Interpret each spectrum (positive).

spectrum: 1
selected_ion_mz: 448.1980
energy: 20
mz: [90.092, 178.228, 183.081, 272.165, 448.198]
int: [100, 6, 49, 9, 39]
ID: Tentative composition C23H30NO8+.
Fragment ions: 448.198: C23H30NO8+ (precursor); 272.165: C17H22NO2+ loss of C6H8O6; 183.081: C13H11O+; 90.092: C4H12NO+

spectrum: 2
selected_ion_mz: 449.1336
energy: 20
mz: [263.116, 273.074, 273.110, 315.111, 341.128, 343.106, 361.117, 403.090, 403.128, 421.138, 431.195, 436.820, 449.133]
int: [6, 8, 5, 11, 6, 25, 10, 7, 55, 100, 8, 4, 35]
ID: Neutral losses: CO to 421.138, CH2O2 to 403.128. Tentative formulas, best first: C22H22N2NaO7+ 0.09. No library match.

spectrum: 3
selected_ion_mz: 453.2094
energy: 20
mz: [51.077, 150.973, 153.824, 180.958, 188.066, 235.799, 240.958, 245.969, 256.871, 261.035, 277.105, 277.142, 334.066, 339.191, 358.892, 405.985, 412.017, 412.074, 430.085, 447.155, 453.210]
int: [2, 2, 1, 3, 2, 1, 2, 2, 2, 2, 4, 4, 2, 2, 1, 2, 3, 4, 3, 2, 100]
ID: Tentative composition C21H34NaO9+. A better scan would help confirm this.

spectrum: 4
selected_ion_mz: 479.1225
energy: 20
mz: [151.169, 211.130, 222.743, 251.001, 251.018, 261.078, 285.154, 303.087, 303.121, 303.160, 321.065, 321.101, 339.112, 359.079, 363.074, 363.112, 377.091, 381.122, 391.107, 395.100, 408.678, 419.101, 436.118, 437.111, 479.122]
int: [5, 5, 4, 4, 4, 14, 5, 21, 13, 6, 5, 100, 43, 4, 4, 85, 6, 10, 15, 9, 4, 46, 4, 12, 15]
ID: Neutral losses: C2H2O to 437.111, C2H4O2 to 419.101. No confident formula. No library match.

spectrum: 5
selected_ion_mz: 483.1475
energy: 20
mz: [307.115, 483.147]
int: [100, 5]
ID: Tentative composition C20H28NaO12+. A better scan would help confirm this.
Fragment ions: 483.147: C20H28NaO12+ (precursor); 307.115: C14H20NaO6+ loss of C6H8O6

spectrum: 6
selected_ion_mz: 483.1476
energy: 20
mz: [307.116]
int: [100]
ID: Tentative composition C20H28NaO12+. A better scan would help confirm this.
Fragment ions: 307.116: C14H20NaO6+ loss of C6H8O6

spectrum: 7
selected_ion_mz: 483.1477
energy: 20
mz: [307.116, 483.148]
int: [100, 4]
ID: Tentative composition C20H28NaO12+. A better scan would help confirm this.
Fragment ions: 483.148: C20H28NaO12+ (precursor); 307.116: C14H20NaO6+ loss of C6H8O6

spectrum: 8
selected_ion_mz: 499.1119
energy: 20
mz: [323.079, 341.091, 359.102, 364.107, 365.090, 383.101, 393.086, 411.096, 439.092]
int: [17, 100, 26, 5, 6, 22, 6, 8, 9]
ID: Neutral losses: C6H8O6 to 323.079. Tentative formulas, best first: C18H27O14S+ 0.47; C21H24ClN2O10+ 0.14; C22H24KN2O9+ 0.10. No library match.

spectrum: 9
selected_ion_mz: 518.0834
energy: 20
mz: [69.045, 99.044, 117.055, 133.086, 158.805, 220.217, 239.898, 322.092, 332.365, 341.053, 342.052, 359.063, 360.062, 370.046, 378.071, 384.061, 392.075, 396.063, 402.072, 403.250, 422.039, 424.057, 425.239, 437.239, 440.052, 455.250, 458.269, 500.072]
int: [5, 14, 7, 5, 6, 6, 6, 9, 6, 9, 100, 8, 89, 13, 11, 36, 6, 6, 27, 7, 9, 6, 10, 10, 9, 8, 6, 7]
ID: Neutral losses: C6H8O6 to 342.052. Small ions: 117.055 C5H9O3+, 99.044 C5H7O2+, 69.045 C3H5N2+. Tentative formulas, best first: C17H20N5O12S+ 0.20. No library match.

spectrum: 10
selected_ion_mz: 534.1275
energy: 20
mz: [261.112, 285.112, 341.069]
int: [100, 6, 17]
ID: Tentative formulas, best first: C25H25KN3O8+ 0.13. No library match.

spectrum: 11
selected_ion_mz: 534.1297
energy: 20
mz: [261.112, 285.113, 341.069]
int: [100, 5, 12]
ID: No confident formula. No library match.

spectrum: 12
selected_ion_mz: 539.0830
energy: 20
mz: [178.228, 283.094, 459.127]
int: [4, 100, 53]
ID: Tentative composition C21H24NaO13S+.
Fragment ions: 459.127: C21H24NaO10+ loss of SO3; 283.094: C15H16NaO4+

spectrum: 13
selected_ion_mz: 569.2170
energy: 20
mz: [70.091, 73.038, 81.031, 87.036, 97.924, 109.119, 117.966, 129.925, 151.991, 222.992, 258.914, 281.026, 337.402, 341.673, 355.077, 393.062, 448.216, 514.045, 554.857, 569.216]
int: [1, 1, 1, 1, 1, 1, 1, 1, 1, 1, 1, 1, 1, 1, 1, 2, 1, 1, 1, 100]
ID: No confident formula. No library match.

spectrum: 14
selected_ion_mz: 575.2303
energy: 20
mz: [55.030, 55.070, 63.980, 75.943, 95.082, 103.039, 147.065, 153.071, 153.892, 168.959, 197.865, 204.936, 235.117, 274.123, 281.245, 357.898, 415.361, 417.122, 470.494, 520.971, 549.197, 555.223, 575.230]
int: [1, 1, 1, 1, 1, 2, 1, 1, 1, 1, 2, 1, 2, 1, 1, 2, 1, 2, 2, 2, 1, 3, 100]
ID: Neutral losses: HF to 555.223. Small ions: 153.071 C12H9+, 147.065 C6H11O4+, 103.039 C4H7O3+, 55.030 C2H3N2+. No confident formula. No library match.

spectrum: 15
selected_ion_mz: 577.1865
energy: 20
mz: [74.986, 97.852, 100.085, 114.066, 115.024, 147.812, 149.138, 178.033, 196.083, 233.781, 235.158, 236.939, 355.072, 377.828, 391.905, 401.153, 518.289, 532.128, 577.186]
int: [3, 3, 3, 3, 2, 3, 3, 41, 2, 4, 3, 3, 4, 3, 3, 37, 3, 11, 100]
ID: Neutral losses: C2H7N to 532.128, C6H8O6 to 401.153. Small ions: 114.066 C4H8N3O+. No confident formula. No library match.

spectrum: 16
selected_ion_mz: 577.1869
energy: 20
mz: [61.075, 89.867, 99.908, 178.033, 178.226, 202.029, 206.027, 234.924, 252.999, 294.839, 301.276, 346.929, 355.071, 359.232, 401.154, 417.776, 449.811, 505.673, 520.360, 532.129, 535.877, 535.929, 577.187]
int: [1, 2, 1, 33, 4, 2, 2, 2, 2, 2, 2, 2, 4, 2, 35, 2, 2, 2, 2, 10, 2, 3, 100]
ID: Neutral losses: C2H7N to 532.129, C6H8O6 to 401.154. No confident formula. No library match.

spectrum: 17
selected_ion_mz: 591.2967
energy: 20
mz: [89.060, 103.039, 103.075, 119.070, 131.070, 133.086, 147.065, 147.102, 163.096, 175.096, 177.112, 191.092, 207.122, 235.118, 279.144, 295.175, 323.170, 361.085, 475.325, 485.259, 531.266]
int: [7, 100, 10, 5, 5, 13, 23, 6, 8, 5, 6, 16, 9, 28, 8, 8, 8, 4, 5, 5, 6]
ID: Small ions: 163.096 C7H15O4+, 147.102 C7H15O3+, 147.065 C6H11O4+, 133.086 C6H13O3+, 103.075 C5H11O2+, 103.039 C4H7O3+, 89.060 C4H9O2+. No confident formula. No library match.

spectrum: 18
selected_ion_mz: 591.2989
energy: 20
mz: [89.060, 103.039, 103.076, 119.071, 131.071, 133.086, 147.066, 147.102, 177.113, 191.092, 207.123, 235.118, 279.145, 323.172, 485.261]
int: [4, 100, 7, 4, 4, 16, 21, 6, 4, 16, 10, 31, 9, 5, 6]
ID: Small ions: 147.102 C7H15O3+, 147.066 C6H11O4+, 133.086 C6H13O3+, 103.076 C5H11O2+, 103.039 C4H7O3+. No confident formula. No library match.

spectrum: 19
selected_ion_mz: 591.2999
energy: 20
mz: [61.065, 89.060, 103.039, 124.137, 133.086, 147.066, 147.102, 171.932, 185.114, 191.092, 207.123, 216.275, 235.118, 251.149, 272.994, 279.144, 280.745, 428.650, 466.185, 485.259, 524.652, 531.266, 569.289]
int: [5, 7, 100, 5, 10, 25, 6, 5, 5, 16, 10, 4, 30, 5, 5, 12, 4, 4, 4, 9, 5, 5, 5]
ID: Small ions: 147.102 C7H15O3+, 147.066 C6H11O4+, 133.086 C6H13O3+, 103.039 C4H7O3+, 89.060 C4H9O2+. No confident formula. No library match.

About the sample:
Source given for the study: Homo sapiens
Data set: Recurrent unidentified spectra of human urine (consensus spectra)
